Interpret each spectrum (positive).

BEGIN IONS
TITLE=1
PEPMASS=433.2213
433.2225 999 C20H29N6O5+ (precursor)
120.0807 481 C8H10N+
318.1650 326
286.1644 141
181.0951 127
318.6672 117
229.1013 116
231.1138 97
116.0700 87 C5H10NO2+
158.0923 83 C6H12N3O2+
336.1903 66 C17H26N3O4+ (loss of C3H3N3O)
175.1193 53 C6H15N4O2+
110.0721 50
319.1698 49
125.0721 47 C6H9N2O+
86.0965 46 C5H12N+
84.0432 38 C4H6NO+
130.0990 38
END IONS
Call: Ion formula probably C20H29N6O5+. This scan alone may not settle the call. Estimated probability 0.66. RT 1.9 min.
Chance of each structure for C20H28N6O5 [M+H]+: 24% PyroGlu-Phe-Arg, NC(N)=NCCCC(NC(=O)C(Cc1ccccc1)NC(=O)C1CCC(=O)N1)C(=O)O | 76% other

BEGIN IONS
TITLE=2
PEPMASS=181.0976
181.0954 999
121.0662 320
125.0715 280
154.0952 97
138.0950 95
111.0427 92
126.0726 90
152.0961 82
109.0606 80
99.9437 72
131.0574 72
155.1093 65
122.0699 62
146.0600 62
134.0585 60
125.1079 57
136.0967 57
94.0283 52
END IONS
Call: Ion formula probably C9H13N2O2+. This scan alone may not settle the call. RT 1.9 min.

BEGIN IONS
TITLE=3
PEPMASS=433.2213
433.2194 999 C20H29N6O5+ (precursor)
120.0798 283 C8H10N+
318.1663 230
231.1134 99 C13H15N2O2+
286.1633 74
158.0903 72
116.0701 68 C5H10NO2+
318.6647 67
136.0757 62 C8H10NO+
86.0956 60 C5H12N+
175.1205 59
181.0981 51 C9H13N2O2+
244.1669 51
84.0791 49 C5H10N+
319.1668 46
223.1077 34 C11H15N2O3+
416.1921 33 C20H26N5O5+ (loss of NH3)
229.0979 30 C13H13N2O2+
END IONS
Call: Ion formula probably C20H29N6O5+. This scan alone may not settle the call. Estimated probability 0.67. RT 1.9 min.
Chance of each structure for C20H28N6O5 [M+H]+: 24% PyroGlu-Phe-Arg, NC(N)=NCCCC(NC(=O)C(Cc1ccccc1)NC(=O)C1CCC(=O)N1)C(=O)O | 76% other

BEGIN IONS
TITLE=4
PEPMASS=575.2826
575.2844 999 C27H39N6O8+ (precursor)
428.2138 614
120.0795 580 C8H10N+
245.1285 562 C14H17N2O2+
331.1619 494
217.1335 440 C13H17N2O+
226.1151 211 C5H16N5O5+
332.1615 163
216.0940 145
276.1359 138
429.2171 134
302.1526 130
234.1077 128 C8H16N3O5+
470.2441 118 C22H36N3O8+ (loss of C5H3N3)
244.1272 109
314.1347 102
218.1352 99
217.0827 95
END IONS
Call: [M+H]+ of C27H38N6O8; probably NC(=O)CCC(NC(=O)C1CCCN1C(=O)C1CCCN1C(=O)C(N)Cc1ccccc1)C(=O)NC(CO)C(=O)O or a near isomer. Estimated probability 0.74. RT 1.9 min.
Chance of each structure for C27H38N6O8 [M+H]+: 74% NC(=O)CCC(NC(=O)C1CCCN1C(=O)C1CCCN1C(=O)C(N)Cc1ccccc1)C(=O)NC(CO)C(=O)O | 26% other

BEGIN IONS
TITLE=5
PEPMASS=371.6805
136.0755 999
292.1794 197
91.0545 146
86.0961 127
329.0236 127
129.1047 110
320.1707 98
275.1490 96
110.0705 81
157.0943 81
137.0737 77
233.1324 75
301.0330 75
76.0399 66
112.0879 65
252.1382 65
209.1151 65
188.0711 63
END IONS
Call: Fragments with one fitting formula: 91.0545 C7H7+, 86.0961 C5H12N+, 76.0399 C2H6NO2+. No formula scored well. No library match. RT 1.9 min.

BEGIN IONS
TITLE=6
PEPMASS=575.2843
575.2842 999 C27H39N6O8+ (precursor)
331.1604 673 C13H23N4O6+
428.2147 618
245.1288 528 C14H17N2O2+
120.0799 424 C8H10N+
217.1336 368 C13H17N2O+
226.1204 236
216.0991 198
276.1349 187
429.2173 183
234.1019 154 C15H12N3+
302.1489 125 C16H20N3O3+
246.1304 120
198.1187 95
217.0835 95
314.1318 94
129.1019 89 C6H13N2O+
470.2380 85 C24H32N5O5+ (loss of C3H7NO3)
END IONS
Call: [M+H]+ of C27H38N6O8; probably NC(=O)CCC(NC(=O)C1CCCN1C(=O)C1CCCN1C(=O)C(N)Cc1ccccc1)C(=O)NC(CO)C(=O)O or a near isomer. Estimated probability 0.73. RT 1.9 min.
Chance of each structure for C27H38N6O8 [M+H]+: 73% NC(=O)CCC(NC(=O)C1CCCN1C(=O)C1CCCN1C(=O)C(N)Cc1ccccc1)C(=O)NC(CO)C(=O)O | 27% other

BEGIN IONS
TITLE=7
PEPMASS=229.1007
181.0972 999 C9H13N2O2+ (loss of CH4S)
229.1001 370 C10H17N2O2S+ (precursor)
125.0703 297 C6H9N2O+ (loss of C4H8OS)
153.1020 116 C8H13N2O+ (loss of C2H4OS)
182.0999 87
END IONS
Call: [M+H]+ of C10H16N2O2S; a weak lead is cyclo(methionylpropyl), CSCCC1NC(=O)C2CCCN2C1=O or something close to it. Estimated probability 0.60. RT 1.9 min.
Chance of each structure for C10H16N2O2S [M+H]+: 60% cyclo(methionylpropyl), CSCCC1NC(=O)C2CCCN2C1=O | 40% other

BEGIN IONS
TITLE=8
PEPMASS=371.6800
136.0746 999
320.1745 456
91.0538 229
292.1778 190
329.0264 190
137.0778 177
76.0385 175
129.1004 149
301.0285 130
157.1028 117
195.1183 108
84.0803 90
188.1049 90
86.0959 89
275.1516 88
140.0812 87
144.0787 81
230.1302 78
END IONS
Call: Fragments with one fitting formula: 86.0959 C5H12N+, 84.0803 C5H10N+, 76.0385 C2H6NO2+. No formula scored well. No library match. RT 1.9 min.

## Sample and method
Organism listed for the study: Escherichia coli
Instrument: maXis 4G
Sample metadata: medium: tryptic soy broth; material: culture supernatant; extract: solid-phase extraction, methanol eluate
Project: AMG Bloom Attack
